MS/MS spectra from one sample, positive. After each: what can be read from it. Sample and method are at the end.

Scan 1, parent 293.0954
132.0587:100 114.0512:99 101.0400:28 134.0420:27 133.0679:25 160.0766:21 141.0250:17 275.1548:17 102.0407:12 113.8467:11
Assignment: Tentatively EDTA, O=C(O)CN(CCN(CC(=O)O)CC(=O)O)CC(=O)O (C10H16N2O8, [M+H]+). Observed at 0.7 min.

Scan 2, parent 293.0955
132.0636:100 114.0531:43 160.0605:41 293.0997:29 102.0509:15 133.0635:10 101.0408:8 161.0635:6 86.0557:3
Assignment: Tentative composition C10H17N2O8+. A better scan would help confirm this. Observed at 3.1 min.

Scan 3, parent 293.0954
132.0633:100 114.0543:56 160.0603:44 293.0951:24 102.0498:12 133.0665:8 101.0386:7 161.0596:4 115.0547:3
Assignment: C10H16N2O8, seen as [M+H]+; assigned to EDTA, O=C(O)CN(CCN(CC(=O)O)CC(=O)O)CC(=O)O. Observed at 3.1 min.

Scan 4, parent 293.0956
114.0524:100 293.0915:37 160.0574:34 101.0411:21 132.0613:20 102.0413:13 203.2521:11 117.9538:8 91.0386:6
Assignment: Ion formula C10H17N2O8+; adduct and structure open. A better scan would help confirm this. Observed at 1.0 min.

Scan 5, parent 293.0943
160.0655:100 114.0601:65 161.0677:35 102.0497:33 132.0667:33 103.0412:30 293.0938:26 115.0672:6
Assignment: Tentative composition C10H17N2O8+. A better scan would help confirm this. Some main peaks are unassigned, so the spectrum may be mixed. Observed at 0.9 min.

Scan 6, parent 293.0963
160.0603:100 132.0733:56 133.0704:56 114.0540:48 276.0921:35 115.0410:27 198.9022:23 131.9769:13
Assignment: Tentatively EDTA, O=C(O)CN(CCN(CC(=O)O)CC(=O)O)CC(=O)O (C10H16N2O8, [M+H]+). Class: Carboxylic acids and derivatives. Observed at 0.8 min.
Peak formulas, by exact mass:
- 114.0540: C5H8NO2+
- 115.0410: C8H5N+•
- 160.0603: C6H10NO4+
- 276.0921: C10H16N2O7+•
Structure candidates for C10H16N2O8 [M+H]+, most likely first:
- EDTA, O=C(O)CN(CCN(CC(=O)O)CC(=O)O)CC(=O)O (65%)
- not listed (35%)

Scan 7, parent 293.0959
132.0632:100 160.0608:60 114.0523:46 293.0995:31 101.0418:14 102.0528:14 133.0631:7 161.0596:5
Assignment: Tentative composition C10H17N2O8+. A better scan would help confirm this. Observed at 2.9 min.

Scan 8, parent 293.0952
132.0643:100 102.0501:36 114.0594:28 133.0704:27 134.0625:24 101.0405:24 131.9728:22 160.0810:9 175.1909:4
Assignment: Ion formula C10H17N2O8+; adduct and structure open. A better scan would help confirm this. Observed at 0.9 min.

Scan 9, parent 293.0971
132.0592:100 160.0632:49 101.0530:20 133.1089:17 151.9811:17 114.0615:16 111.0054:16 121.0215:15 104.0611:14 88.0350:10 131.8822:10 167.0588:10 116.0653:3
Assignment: Tentative composition C10H17N2O8+. Some main peaks are unassigned, so the spectrum may be mixed. Observed at 1.0 min.

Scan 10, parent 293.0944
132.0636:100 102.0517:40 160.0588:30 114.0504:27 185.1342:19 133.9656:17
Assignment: Tentative composition C10H17N2O8+. A better scan would help confirm this. Observed at 0.9 min.

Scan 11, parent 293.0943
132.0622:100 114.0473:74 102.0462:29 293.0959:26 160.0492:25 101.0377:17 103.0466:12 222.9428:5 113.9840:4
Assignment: Tentative composition C10H17N2O8+. A better scan would help confirm this. Observed at 0.9 min.

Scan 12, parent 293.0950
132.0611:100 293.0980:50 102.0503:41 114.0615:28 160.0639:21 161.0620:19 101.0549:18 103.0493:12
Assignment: Tentative composition C10H17N2O8+. A better scan would help confirm this. Some main peaks are unassigned, so the spectrum may be mixed. Observed at 1.0 min.

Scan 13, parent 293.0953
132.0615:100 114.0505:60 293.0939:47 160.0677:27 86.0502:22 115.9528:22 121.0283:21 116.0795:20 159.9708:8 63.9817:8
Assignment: Ion formula C10H17N2O8+; adduct and structure open. A better scan would help confirm this. Observed at 0.9 min.

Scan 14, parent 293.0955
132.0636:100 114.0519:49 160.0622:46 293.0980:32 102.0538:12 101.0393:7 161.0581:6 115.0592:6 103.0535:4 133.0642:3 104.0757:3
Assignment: Tentative composition C10H17N2O8+. A better scan would help confirm this. Observed at 3.0 min.

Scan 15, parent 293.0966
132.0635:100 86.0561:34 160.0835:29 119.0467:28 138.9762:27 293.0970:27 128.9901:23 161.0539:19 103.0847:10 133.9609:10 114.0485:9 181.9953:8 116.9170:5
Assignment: Tentative composition C10H17N2O8+. A better scan would help confirm this. Observed at 1.0 min.

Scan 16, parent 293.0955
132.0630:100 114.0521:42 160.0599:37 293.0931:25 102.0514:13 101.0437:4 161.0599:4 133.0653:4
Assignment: Tentative composition C10H17N2O8+. A better scan would help confirm this. Observed at 2.6 min.

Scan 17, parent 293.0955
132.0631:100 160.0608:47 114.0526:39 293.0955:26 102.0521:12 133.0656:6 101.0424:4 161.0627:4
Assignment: Tentative composition C10H17N2O8+. A better scan would help confirm this. Observed at 2.8 min.

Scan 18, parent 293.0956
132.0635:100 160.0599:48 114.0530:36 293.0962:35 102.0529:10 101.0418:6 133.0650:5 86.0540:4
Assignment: Ion formula C10H17N2O8+; adduct and structure open. A better scan would help confirm this. Observed at 2.7 min.

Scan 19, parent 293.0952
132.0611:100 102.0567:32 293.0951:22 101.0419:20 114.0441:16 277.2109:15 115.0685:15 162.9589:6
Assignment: Ion formula C10H17N2O8+; adduct and structure open. A better scan would help confirm this. Some main peaks are unassigned, so the spectrum may be mixed. Observed at 0.7 min.

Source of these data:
Organism: Homo sapiens
MS platform: micrOTOF-Q II
Data set: Study on the metabolomics and lipidomics approach of cells infected by SARS-CoV-2 virus
Tags: mass spectrometry, metabolomics, lipidomics, SARS-CoV-2
MassIVE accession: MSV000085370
